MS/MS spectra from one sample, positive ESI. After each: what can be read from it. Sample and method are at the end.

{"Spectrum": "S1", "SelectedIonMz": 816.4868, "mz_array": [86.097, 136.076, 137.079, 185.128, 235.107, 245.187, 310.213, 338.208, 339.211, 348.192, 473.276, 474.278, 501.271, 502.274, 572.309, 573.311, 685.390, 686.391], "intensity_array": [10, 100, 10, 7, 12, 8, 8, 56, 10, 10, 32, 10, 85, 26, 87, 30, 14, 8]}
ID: Likely formula C41H65N7O10 ([M+H]+, ion C41H66N7O10+). RT = 5.5 min.
Peak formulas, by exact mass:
  m/z 685.390 C35H53N6O8+
  m/z 572.309 C29H42N5O7+
  m/z 348.192 C18H26N3O4+
  m/z 310.213 C16H28N3O3+
  m/z 245.187 C12H25N2O3+
  m/z 235.107 C12H15N2O3+
  m/z 185.128 C9H17N2O2+
  m/z 136.076 C8H10NO+
  m/z 86.097 C5H12N+

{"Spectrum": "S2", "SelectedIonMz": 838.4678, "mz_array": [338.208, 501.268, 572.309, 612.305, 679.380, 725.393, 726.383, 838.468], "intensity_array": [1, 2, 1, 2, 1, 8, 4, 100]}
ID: Likely formula C41H65N7O10 ([M+Na]+, ion C41H65N7NaO10+). RT = 5.5 min

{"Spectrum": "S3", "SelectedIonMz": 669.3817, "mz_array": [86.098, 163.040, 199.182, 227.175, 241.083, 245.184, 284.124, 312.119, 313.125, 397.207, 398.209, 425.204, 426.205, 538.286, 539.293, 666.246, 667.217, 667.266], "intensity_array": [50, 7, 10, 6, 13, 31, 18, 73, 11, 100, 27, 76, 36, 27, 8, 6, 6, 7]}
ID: Likely formula C31H52N6O10 ([M+H]+, ion C31H53N6O10+). RT = 4.6 min.
Peak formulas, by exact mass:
  m/z 538.286 C25H40N5O8+
  m/z 425.204 C19H29N4O7+
  m/z 312.119 C13H18N3O6+
  m/z 284.124 C12H18N3O5+
  m/z 241.083 C11H9N6O+
  m/z 227.175 C12H23N2O2+

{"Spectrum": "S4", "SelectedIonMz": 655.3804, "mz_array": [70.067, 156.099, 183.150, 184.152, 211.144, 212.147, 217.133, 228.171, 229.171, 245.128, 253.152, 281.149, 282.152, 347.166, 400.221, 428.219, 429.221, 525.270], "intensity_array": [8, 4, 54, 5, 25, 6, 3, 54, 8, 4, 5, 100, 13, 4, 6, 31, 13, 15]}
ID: Likely formula C34H50N6O7 ([M+H]+, ion C34H51N6O7+). RT = 5.5 min.
Peak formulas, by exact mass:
  m/z 525.270 C28H37N4O6+
  m/z 428.219 C23H30N3O5+
  m/z 347.166 C12H23N6O6+
  m/z 281.149 C14H21N2O4+
  m/z 245.128 C14H17N2O2+
  m/z 228.171 C11H22N3O2+
  m/z 211.144 C11H19N2O2+

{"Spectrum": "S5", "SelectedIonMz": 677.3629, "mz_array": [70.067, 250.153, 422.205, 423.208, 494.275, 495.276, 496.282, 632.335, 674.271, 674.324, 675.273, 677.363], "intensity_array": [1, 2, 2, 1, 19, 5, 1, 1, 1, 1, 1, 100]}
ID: Best ion formula, uncertain: C34H50N6NaO7+. RT = 5.5 min.
Peak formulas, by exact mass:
  m/z 677.363 C34H50N6NaO7+ (precursor)
  m/z 494.275 C25H37N5NaO4+
  m/z 422.205 C22H29N3NaO4+
  m/z 250.153 C11H21N3NaO2+

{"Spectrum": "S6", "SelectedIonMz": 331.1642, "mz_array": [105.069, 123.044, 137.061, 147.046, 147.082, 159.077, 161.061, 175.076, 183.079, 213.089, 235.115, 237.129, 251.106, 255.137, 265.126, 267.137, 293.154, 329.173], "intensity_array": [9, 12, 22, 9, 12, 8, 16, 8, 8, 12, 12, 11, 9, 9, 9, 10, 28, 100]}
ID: Low-mass fragments fit 123.044 C7H7O2+. No formula scored well. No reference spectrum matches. RT = 4.8 min

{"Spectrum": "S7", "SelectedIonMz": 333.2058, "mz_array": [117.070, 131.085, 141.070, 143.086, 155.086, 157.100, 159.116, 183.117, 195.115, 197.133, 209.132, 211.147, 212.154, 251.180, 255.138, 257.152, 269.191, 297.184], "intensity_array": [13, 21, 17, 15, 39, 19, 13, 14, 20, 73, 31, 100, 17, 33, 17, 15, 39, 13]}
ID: Likely formula C20H28O4 ([M+H]+, ion C20H29O4+). RT = 4.6 min.
Peak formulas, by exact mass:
  m/z 297.184 C20H25O2+ (2 H2O lost)
  m/z 255.138 C17H19O2+ (C3H10O2 lost)
  m/z 251.180 C19H23+ (CH6O4 lost)
  m/z 211.147 C16H19+
  m/z 197.133 C15H17+
  m/z 183.117 C14H15+
  m/z 159.116 C12H15+
  m/z 157.100 C12H13+
  m/z 155.086 C12H11+
  m/z 143.086 C11H11+
  m/z 141.070 C11H9+
  m/z 131.085 C10H11+
  m/z 117.070 C9H9+
Ranked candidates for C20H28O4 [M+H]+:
  CC(C)(O)c1ccc2c(c1)C(O)CC1C(C)(C(=O)O)CCCC21C 0.15
  CC12CCC3C(C(C(=O)O)C=C4CC(O)CCC43C)C1CCC2=O 0.04
  not listed 0.81

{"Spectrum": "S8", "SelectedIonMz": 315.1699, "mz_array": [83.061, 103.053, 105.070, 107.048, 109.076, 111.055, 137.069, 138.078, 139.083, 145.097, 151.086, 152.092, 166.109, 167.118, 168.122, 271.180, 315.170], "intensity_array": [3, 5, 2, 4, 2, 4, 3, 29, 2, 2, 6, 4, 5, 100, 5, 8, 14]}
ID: Best ion formula, uncertain: C18H23N2O3+. RT = 5.6 min.
Peak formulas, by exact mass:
  m/z 315.170 C18H23N2O3+ (precursor)
  m/z 271.180 C17H23N2O+ (CO2 lost)
  m/z 167.118 C9H15N2O+
  m/z 151.086 C8H11N2O+
  m/z 138.078 C7H10N2O+•
  m/z 103.053 C8H7+

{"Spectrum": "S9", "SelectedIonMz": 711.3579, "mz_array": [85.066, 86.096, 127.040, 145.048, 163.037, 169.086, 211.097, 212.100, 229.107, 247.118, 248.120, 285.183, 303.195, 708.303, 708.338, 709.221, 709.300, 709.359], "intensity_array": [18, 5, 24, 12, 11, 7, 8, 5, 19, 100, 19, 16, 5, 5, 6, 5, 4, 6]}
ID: Low-mass fragments fit 169.086 C9H13O3+, 86.096 C5H12N+. No formula scored well. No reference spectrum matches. RT = 4.6 min

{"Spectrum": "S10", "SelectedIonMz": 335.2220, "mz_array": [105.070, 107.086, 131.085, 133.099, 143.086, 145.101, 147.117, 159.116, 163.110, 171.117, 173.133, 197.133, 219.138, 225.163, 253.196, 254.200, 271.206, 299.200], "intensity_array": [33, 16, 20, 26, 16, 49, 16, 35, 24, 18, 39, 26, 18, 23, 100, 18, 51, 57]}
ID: Likely formula C20H30O4 ([M+H]+, ion C20H31O4+). RT = 5.1 min.
Peak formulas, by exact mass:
  m/z 299.200 C20H27O2+ (2 H2O lost)
  m/z 271.206 C19H27O+ (CH2O2 + H2O lost)
  m/z 225.163 C17H21+
  m/z 219.138 C14H19O2+
  m/z 173.133 C13H17+
  m/z 171.117 C13H15+
  m/z 159.116 C12H15+
  m/z 147.117 C11H15+
  m/z 145.101 C11H13+
  m/z 143.086 C11H11+
  m/z 131.085 C10H11+
  m/z 107.086 C8H11+
  m/z 105.070 C8H9+

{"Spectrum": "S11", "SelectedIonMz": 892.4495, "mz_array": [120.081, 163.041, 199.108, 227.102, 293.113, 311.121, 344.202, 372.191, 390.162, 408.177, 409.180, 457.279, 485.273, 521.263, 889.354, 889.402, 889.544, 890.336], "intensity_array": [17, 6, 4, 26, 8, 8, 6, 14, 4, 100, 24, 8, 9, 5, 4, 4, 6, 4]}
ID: Likely formula C45H61N7O12 ([M+H]+, ion C45H62N7O12+). RT = 4.9 min.
Peak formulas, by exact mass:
  m/z 457.279 C24H41O8+
  m/z 390.162 C14H24N5O8+
  m/z 372.191 C20H26N3O4+
  m/z 311.121 C9H19N4O8+
  m/z 293.113 C14H17N2O5+
  m/z 227.102 C10H15N2O4+
  m/z 199.108 C9H15N2O3+
  m/z 120.081 C8H10N+

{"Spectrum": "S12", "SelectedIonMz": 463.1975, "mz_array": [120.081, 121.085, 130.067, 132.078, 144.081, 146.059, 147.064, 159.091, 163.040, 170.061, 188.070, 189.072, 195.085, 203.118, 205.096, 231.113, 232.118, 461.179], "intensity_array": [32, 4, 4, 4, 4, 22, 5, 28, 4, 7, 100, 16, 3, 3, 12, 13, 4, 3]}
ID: Likely formula C25H26N4O5 ([M+H]+, ion C25H27N4O5+). Likely class: Carboxylic acids and derivatives. RT = 4.5 min.
Peak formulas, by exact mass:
  m/z 231.113 C13H15N2O2+
  m/z 205.096 C11H13N2O2+
  m/z 188.070 C11H10NO2+
  m/z 159.091 C10H11N2+
  m/z 144.081 C10H10N+
  m/z 120.081 C8H10N+
Ranked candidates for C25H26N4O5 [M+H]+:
  O=C1CCC(C(=O)NC(Cc2ccccc2)C(=O)NC(Cc2c[nH]c3ccccc23)C(=O)O)N1 (in silico) 0.18
  O=C(CCC1NC(=O)C(Cc2ccccc2)NC1=O)NC(Cc1c[nH]c2ccccc12)C(=O)O 0.10
  not listed 0.72

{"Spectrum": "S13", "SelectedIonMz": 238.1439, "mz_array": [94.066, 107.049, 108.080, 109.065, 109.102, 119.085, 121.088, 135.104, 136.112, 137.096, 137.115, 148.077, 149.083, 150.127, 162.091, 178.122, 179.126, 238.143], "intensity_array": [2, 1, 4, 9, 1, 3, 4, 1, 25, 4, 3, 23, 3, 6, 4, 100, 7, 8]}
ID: Likely formula C13H19NO3 ([M+H]+, ion C13H20NO3+). RT = 5.4 min.
Peak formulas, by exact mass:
  m/z 238.143 C13H20NO3+ (precursor)
  m/z 178.122 C11H16NO+ (C2H4O2 lost)
  m/z 150.127 C10H16N+ (C3H4O3 lost)
  m/z 137.096 C9H13O+
  m/z 136.112 C9H14N+
  m/z 109.065 C7H9O+
  m/z 108.080 C7H10N+

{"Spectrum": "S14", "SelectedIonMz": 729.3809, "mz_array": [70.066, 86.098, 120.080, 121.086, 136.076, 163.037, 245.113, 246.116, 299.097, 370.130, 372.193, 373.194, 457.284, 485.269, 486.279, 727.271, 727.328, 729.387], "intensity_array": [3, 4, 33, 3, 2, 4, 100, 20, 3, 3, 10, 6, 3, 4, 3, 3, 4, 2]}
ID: Likely formula C36H52N6O10 ([M+H]+, ion C36H53N6O10+). Likely class: Polypeptides. RT = 4.7 min.
Peak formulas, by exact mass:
  m/z 729.387 C36H53N6O10+ (precursor)
  m/z 485.269 C32H37O4+
  m/z 372.193 C20H26N3O4+
  m/z 245.113 C10H17N2O5+
  m/z 120.080 C8H10N+

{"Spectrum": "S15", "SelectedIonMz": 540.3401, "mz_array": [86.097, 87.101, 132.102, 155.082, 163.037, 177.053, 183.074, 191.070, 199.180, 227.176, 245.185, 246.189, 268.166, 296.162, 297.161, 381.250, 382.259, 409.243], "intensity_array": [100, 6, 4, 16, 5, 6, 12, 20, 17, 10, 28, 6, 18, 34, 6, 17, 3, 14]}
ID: Likely formula C26H45N5O7 ([M+H]+, ion C26H46N5O7+). Likely class: Polypeptides. RT = 4.7 min.
Peak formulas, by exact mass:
  m/z 409.243 C20H33N4O5+
  m/z 381.250 C19H33N4O4+
  m/z 297.161 C18H21N2O2+
  m/z 296.162 C16H24O5+•
  m/z 268.166 C13H22N3O3+
  m/z 245.185 C12H25N2O3+
  m/z 227.176 C12H23N2O2+
  m/z 199.180 C11H23N2O+
  m/z 191.070 C11H11O3+
  m/z 155.082 C7H11N2O2+
  m/z 132.102 C6H14NO2+
  m/z 86.097 C5H12N+

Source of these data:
Source given for the study: food metagenome
Acquired on: maXis
Run details: extract: ethanol; material: food and beverage; method: C18 RP-UHPLC, Bruker maXis Impact Q-TOF, positive mode LC-MS/MS
Study: Global Foodomics dataset 3500
Keywords: food
